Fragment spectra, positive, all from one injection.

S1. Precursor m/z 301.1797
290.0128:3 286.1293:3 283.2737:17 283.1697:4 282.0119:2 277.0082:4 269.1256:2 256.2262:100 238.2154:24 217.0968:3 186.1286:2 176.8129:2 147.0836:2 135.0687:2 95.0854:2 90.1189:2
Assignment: Composition C19H25O3+; not identified further. This scan alone may not settle the call. It comes off at 337 s.

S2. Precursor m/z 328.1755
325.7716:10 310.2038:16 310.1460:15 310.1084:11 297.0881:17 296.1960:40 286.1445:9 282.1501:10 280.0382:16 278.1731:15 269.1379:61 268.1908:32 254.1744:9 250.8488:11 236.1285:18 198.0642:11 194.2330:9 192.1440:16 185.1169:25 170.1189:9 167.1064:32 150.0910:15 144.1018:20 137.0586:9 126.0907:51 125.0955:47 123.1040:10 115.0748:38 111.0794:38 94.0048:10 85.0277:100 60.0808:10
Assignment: Best ion formula, uncertain: C16H26NO6+. Class: Fatty Acyls. Confidence 0.83. It comes off at 338 s.
Peak formulas, by exact mass: 269.1379 = C14H21O5+; 254.1744 = C14H24NO3+; 185.1169 = C10H17O3+; 167.1064 = C10H15O2+; 150.0910 = C9H12NO+; 144.1018 = C7H14NO2+; 137.0586 = C8H9O2+; 126.0907 = C7H12NO+; 125.0955 = C8H13O+; 115.0748 = C6H11O2+; 111.0794 = C7H11O+; 85.0277 = C4H5O2+; 60.0808 = C3H10N+

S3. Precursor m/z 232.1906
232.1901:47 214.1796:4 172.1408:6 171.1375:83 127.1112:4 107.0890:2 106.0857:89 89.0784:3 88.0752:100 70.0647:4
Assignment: [M+H]+ of C12H25NO3, probably N,N-bis(2-hydroxyethyl)octanamide, CCCCCCCC(=O)N(CCO)CCO. Class: Fatty Acyls. Confidence 0.78. It comes off at 340 s.
Peak formulas, by exact mass: 232.1901 = precursor; 214.1796 = C12H24NO2+; 171.1375 = C10H19O2+; 106.0857 = C4H12NO2+ (*N(CCO)CCO); 88.0752 = C4H10NO+; 70.0647 = C4H8N+
Candidates for C12H25NO3 [M+H]+, with the chance of each: 78% N,N-bis(2-hydroxyethyl)octanamide, CCCCCCCC(=O)N(CCO)CCO; 22% other

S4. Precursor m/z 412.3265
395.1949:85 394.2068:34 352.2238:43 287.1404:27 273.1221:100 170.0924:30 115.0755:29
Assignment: Composition C20H46NO7+; not identified further. This scan alone may not settle the call. It comes off at 348 s.

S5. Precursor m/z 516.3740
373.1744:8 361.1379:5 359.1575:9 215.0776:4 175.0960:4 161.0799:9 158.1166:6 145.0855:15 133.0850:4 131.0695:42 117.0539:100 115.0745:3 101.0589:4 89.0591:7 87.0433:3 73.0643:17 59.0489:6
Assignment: Likely formula C24H50O10 ([M+NH4]+, ion C24H54NO10+). Confidence 0.85. It comes off at 356 s.
Peak formulas, by exact mass: 175.0960 = C8H15O4+; 161.0799 = C7H13O4+; 158.1166 = C8H16NO2+; 145.0855 = C7H13O3+; 131.0695 = C6H11O3+; 117.0539 = C5H9O3+; 89.0591 = C4H9O2+; 73.0643 = C4H9O+; 59.0489 = C3H7O+

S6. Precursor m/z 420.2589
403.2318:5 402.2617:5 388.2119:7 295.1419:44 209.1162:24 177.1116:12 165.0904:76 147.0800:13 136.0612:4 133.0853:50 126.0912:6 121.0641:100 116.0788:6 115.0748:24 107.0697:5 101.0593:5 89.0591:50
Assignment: [M+NH4]+ of C20H34O8, probably OCCOCCOCCOCCOCCOCCOCCOc1ccccc1. Class: Phenol ethers. Confidence 0.76. It comes off at 359 s.
Peak formulas, by exact mass: 403.2318 = C20H35O8+; 209.1162 = C12H17O3+ (*CCOCCOCCOc1ccccc1); 177.1116 = C8H17O4+ (*CCOCCOCCOCCO); 165.0904 = C10H13O2+ (*CCOCCOc1ccccc1); 147.0800 = C10H11O+; 133.0853 = C6H13O3+ (*CCOCCOCCO); 121.0641 = C8H9O+ (*CCOc1ccccc1); 115.0748 = C6H11O2+; 107.0697 = C4H11O3+ (*OCCOCCO); 101.0593 = C5H9O2+; 89.0591 = C4H9O2+ (*CCOCCO)
Candidates for C20H34O8 [M+NH4]+, with the chance of each: 76% OCCOCCOCCOCCOCCOCCOCCOc1ccccc1; 24% other

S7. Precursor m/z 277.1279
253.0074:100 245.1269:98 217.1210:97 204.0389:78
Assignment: Composition C12H21O7+; not identified further. This scan alone may not settle the call. It comes off at 361 s.

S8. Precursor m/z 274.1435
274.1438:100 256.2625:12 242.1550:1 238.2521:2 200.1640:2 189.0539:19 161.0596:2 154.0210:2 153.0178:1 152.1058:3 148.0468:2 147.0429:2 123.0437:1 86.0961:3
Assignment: [M+H]+ of C16H19NO3; best candidate, uncertain: O=C(C=CC=Cc1ccc(O)c(O)c1)N1CCCCC1. This scan alone may not settle the call. Confidence 0.55. It comes off at 361 s.
Peak formulas, by exact mass: 274.1438 = precursor; 189.0539 = C11H9O3+; 161.0596 = C10H9O2+; 152.1058 = C9H14NO+; 147.0429 = C9H7O2+; 123.0437 = C7H7O2+; 86.0961 = C5H12N+
Candidates for C16H19NO3 [M+H]+, with the chance of each: 55% O=C(C=CC=Cc1ccc(O)c(O)c1)N1CCCCC1; 45% other

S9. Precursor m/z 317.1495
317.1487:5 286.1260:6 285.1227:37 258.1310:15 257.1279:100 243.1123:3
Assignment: Likely formula C17H20N2O4 ([M+H]+, ion C17H21N2O4+). Confidence 0.88. It comes off at 366 s.
Peak formulas, by exact mass: 317.1487 = precursor; 285.1227 = C16H17N2O3+; 257.1279 = C15H17N2O2+

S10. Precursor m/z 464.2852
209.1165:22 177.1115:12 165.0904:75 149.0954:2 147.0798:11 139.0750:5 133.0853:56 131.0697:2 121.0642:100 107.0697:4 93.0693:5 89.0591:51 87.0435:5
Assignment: [M+NH4]+ of C22H38O9; best candidate, uncertain: OCCOCCOCCOCCOCCOCCOCCOCCOc1ccccc1. Class: Phenol ethers. Confidence 0.68. It comes off at 366 s.
Peak formulas, by exact mass: 209.1165 = C12H17O3+; 177.1115 = C8H17O4+; 165.0904 = C10H13O2+; 147.0798 = C10H11O+; 139.0750 = C8H11O2+; 133.0853 = C6H13O3+; 121.0642 = C8H9O+; 107.0697 = C4H11O3+; 93.0693 = C7H9+; 89.0591 = C4H9O2+; 87.0435 = C4H7O2+
Candidates for C22H38O9 [M+NH4]+, with the chance of each: 68% OCCOCCOCCOCCOCCOCCOCCOCCOc1ccccc1; 32% other

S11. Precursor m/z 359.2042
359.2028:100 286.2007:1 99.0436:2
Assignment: Composition C14H27N6O5+; not identified further. Class: Organonitrogen compounds. This scan alone may not settle the call. Confidence 0.95. It comes off at 371 s.
Peak formulas, by exact mass: 359.2028 = precursor; 99.0436 = C5H7O2+
Candidates for C14H28N6O6 [M+H-H2O]+, with the chance of each: 30% COCN(CO)c1nc(N(COC)COC)nc(N(COC)COC)n1; 70% other

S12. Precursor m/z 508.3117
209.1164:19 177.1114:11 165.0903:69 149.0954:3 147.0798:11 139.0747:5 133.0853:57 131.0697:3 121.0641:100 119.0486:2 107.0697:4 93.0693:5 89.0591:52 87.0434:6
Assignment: [M+NH4]+ of C24H42O10, probably OCCOCCOCCOCCOCCOCCOCCOCCOCCOc1ccccc1. Class: Phenol ethers. Confidence 0.76. It comes off at 372 s.
Peak formulas, by exact mass: 209.1164 = C12H17O3+ (*CCOCCOCCOc1ccccc1); 177.1114 = C8H17O4+ (*CCOCCOCCOCCO); 165.0903 = C10H13O2+ (*CCOCCOc1ccccc1); 147.0798 = C10H11O+; 139.0747 = C8H11O2+ (*OCCOc1ccccc1); 133.0853 = C6H13O3+ (*CCOCCOCCO); 121.0641 = C8H9O+ (*CCOc1ccccc1); 93.0693 = C7H9+; 89.0591 = C4H9O2+ (*CCOCCO); 87.0434 = C4H7O2+
Candidates for C24H42O10 [M+NH4]+, with the chance of each: 76% OCCOCCOCCOCCOCCOCCOCCOCCOCCOc1ccccc1; 24% other

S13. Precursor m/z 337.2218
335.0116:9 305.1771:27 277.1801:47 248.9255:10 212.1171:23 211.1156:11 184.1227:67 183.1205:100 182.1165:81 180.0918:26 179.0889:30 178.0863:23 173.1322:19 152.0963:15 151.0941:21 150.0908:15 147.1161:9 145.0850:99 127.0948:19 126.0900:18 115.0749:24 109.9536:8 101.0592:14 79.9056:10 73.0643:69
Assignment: Low-mass fragments fit 150.0908 C9H12NO+, 115.0749 C6H11O2+, 101.0592 C5H9O2+. No confident formula. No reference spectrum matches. It comes off at 375 s.

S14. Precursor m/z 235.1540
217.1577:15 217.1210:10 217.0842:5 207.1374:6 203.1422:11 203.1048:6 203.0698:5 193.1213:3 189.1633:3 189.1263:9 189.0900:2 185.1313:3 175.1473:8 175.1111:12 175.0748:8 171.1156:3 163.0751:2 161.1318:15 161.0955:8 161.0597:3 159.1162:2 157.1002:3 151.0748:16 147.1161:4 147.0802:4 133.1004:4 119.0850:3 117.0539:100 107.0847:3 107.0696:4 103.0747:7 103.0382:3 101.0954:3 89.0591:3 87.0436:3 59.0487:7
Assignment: Tentatively methyl 2-[2-(2-butoxyethoxy)ethoxy]acetate, CCCCOCCOCCOCC(=O)OC or a related isomer (C11H22O5, [M+H]+). Confidence 0.50. It comes off at 376 s.
Peak formulas, by exact mass: 151.0748 = C9H11O2+; 117.0539 = C5H9O3+; 107.0696 = C4H11O3+; 103.0747 = C5H11O2+; 59.0487 = C3H7O+
Candidates for C11H22O5 [M+H]+, with the chance of each: 38% methyl 2-[2-(2-butoxyethoxy)ethoxy]acetate, CCCCOCCOCCOCC(=O)OC; 62% other

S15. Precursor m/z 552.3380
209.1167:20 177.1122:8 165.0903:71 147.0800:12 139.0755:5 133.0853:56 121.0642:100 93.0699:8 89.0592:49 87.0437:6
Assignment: [M+NH4]+ of C26H46O11, probably OCCOCCOCCOCCOCCOCCOCCOCCOCCOCCOc1ccccc1. Class: Phenol ethers. Confidence 0.74. It comes off at 379 s.
Peak formulas, by exact mass: 209.1167 = C12H17O3+ (*CCOCCOCCOc1ccccc1); 177.1122 = C8H17O4+ (*CCOCCOCCOCCO); 165.0903 = C10H13O2+ (*CCOCCOc1ccccc1); 147.0800 = C10H11O+; 139.0755 = C8H11O2+ (*OCCOc1ccccc1); 133.0853 = C6H13O3+ (*CCOCCOCCO); 121.0642 = C8H9O+ (*CCOc1ccccc1); 93.0699 = C7H9+; 89.0592 = C4H9O2+ (*CCOCCO); 87.0437 = C4H7O2+
Candidates for C26H46O11 [M+NH4]+, with the chance of each: 74% OCCOCCOCCOCCOCCOCCOCCOCCOCCOCCOc1ccccc1; 26% other

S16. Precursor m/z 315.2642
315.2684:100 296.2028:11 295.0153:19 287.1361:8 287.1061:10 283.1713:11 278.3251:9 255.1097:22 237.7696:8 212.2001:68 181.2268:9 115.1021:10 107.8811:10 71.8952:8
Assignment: Best ion formula, uncertain: C17H35N2O3+. This scan alone may not settle the call. It comes off at 383 s.

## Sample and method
Source given for the study: environmental samples
Instrument: LTQ Orbitrap Elite
Study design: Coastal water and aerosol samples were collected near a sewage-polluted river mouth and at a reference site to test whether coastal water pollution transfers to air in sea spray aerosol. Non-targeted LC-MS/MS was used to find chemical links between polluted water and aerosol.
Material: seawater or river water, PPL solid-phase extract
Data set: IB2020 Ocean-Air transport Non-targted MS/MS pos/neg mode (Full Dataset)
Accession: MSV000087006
